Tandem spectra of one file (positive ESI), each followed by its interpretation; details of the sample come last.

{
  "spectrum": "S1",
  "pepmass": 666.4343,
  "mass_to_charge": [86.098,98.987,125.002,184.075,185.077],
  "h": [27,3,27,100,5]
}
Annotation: Tentatively the lipid PC 25:1;O2 (C33H64NO10P, [M+H]+). (p = 0.70). Observed at 3.2 min.

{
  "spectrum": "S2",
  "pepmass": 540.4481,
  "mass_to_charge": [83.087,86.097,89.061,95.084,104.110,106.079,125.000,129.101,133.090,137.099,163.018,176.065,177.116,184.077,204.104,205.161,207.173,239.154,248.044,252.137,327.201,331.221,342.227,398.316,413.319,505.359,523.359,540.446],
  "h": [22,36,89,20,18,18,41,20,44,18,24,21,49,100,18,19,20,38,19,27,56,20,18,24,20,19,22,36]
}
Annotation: By mass alone: 86.097 C5H12N+, 83.087 C6H11+. Observed at 3.7 min.

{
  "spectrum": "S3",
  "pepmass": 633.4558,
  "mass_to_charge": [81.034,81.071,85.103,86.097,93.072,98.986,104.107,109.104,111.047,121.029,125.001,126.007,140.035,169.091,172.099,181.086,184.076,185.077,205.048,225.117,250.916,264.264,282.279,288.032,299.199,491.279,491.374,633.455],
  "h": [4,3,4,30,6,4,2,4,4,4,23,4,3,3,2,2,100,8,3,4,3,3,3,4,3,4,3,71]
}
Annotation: Tentatively the lipid LPC 25:3 or its isomer PC O-25:3 (C33H62NO7P, [M+NH4]+). A better scan would help confirm this. (p = 0.68). Observed at 3.7 min.
Peak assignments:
m/z 86.097 C5H12N+
m/z 121.029 C7H5O2+
m/z 184.076 C12H10NO+
m/z 633.455 precursor

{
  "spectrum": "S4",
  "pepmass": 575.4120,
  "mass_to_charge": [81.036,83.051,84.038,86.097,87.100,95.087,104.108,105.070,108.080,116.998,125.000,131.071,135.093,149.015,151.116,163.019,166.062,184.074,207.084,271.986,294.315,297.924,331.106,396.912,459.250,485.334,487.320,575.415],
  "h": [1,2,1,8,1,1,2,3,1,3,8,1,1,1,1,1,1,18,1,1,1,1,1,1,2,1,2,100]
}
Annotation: By mass alone: 104.108 C5H14NO+, 95.087 C7H11+, 86.097 C5H12N+. Observed at 3.5 min.

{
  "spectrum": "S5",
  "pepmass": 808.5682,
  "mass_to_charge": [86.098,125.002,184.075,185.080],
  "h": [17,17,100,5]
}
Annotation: Tentative composition C42H83NO11P+. A better scan would help confirm this. (p = 0.78). Observed at 3.5 min.

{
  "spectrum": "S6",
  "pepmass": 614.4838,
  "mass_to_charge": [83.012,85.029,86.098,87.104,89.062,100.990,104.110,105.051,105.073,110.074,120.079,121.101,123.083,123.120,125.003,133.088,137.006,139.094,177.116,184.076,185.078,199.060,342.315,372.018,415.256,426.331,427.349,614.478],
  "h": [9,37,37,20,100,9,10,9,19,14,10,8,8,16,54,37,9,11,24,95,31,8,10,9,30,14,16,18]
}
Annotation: By mass alone: 86.098 C5H12N+, 85.029 C4H5O2+. Observed at 3.5 min.

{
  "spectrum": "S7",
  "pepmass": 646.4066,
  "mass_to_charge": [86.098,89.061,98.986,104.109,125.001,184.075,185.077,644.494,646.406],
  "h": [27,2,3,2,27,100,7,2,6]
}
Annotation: Tentative composition C33H61NO9P+. Observed at 3.3 min.
Peak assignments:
m/z 86.098 C5H12N+
m/z 646.406 precursor

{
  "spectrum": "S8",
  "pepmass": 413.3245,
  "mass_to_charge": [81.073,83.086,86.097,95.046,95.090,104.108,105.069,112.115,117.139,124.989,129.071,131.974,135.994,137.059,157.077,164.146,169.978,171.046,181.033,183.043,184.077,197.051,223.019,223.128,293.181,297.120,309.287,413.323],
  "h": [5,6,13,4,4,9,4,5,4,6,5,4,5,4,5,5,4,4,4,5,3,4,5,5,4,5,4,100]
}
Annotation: By mass alone: 129.071 C10H9+, 117.139 C6H17N2+, 104.108 C5H14NO+, 86.097 C5H12N+, 83.086 C6H11+. Observed at 3.8 min.

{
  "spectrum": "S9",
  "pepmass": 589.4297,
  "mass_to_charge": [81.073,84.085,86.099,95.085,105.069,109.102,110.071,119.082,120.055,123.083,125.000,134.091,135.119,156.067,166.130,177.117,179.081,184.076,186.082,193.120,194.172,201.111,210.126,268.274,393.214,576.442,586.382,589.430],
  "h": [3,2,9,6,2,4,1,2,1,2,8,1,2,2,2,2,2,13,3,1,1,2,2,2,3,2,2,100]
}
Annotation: By mass alone: 109.102 C8H13+, 95.085 C7H11+. Observed at 3.7 min.

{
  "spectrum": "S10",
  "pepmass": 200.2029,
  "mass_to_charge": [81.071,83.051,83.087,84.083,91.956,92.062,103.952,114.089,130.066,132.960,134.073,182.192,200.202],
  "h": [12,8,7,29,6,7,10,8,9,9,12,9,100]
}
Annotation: Tentative composition C12H26NO+. A better scan would help confirm this. Observed at 3.4 min.

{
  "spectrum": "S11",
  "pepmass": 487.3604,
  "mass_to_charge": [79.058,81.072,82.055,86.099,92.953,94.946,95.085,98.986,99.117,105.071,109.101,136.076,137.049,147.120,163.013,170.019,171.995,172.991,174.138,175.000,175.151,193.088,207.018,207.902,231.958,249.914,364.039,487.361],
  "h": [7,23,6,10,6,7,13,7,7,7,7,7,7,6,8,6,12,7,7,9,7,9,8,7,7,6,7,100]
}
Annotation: By mass alone: 109.101 C8H13+, 105.071 C8H9+, 99.117 C7H15+. Observed at 3.6 min.

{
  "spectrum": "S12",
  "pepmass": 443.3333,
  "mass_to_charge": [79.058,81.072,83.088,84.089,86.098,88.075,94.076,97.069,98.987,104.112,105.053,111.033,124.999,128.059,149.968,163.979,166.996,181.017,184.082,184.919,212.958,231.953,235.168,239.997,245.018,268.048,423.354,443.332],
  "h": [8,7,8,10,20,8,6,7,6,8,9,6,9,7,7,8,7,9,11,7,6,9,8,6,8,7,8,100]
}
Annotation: By mass alone: 88.075 C4H10NO+, 86.098 C5H12N+. Observed at 3.6 min.

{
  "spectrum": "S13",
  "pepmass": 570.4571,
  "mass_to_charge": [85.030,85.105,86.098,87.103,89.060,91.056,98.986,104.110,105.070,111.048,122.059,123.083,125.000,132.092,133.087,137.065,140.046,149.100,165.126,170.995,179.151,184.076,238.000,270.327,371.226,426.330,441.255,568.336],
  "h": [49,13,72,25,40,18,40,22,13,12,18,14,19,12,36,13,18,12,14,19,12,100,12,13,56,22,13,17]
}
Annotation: By mass alone: 105.070 C8H9+, 89.060 C4H9O2+, 85.030 C4H5O2+. Observed at 3.5 min.

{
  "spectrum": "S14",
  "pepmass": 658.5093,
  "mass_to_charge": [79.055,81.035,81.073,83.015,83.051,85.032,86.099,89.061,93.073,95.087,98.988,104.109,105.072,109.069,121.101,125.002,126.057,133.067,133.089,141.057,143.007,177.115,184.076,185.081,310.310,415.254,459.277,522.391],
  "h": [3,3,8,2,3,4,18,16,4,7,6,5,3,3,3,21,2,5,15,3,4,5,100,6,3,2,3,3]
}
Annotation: By mass alone: 95.087 C7H11+, 89.061 C4H9O2+. Observed at 3.5 min.

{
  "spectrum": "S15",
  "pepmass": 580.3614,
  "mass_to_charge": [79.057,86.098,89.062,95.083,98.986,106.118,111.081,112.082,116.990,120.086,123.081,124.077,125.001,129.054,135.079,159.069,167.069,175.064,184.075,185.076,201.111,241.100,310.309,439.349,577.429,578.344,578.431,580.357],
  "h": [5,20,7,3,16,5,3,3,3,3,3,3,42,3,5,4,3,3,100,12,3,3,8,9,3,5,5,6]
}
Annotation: Tentative composition C28H55NO9P+. Likely class: Glycerophospholipids. (p = 0.58). Observed at 3.8 min.
Peak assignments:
m/z 86.098 C5H12N+
m/z 184.075 C12H10NO+
m/z 310.309 C20H40NO+
m/z 580.357 precursor

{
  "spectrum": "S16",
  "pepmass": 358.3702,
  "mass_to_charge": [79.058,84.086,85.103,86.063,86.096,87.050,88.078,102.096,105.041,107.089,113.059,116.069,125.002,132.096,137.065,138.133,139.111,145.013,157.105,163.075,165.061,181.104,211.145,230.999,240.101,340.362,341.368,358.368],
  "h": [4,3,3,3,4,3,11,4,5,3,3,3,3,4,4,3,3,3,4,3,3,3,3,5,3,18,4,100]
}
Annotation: Tentative composition C22H48NO2+. A better scan would help confirm this. Observed at 3.2 min.

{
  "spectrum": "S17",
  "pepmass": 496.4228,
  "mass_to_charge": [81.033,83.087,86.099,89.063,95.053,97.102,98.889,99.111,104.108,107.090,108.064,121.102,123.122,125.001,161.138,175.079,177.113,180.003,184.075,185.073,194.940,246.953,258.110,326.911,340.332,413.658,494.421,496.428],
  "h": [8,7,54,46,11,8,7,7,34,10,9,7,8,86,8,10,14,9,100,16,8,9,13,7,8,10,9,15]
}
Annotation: By mass alone: 121.102 C9H13+, 104.108 C5H14NO+, 97.102 C7H13+. Observed at 3.8 min.

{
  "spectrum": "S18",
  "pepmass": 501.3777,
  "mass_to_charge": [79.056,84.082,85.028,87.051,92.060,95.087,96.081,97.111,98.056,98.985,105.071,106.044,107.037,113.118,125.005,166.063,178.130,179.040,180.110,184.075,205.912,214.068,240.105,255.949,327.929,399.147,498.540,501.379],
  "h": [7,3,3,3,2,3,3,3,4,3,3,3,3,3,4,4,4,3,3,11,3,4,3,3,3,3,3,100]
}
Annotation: By mass alone: 105.071 C8H9+, 95.087 C7H11+, 84.082 C5H10N+. Observed at 3.7 min.

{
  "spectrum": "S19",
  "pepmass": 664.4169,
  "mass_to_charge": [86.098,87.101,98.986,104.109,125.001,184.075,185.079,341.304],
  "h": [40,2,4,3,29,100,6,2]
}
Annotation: Tentative composition C33H63NO10P+. Observed at 3.4 min.

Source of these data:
Species: Mus musculus
Acquired on: maXis
Material: heart tissue
Health: uninfected control
Study: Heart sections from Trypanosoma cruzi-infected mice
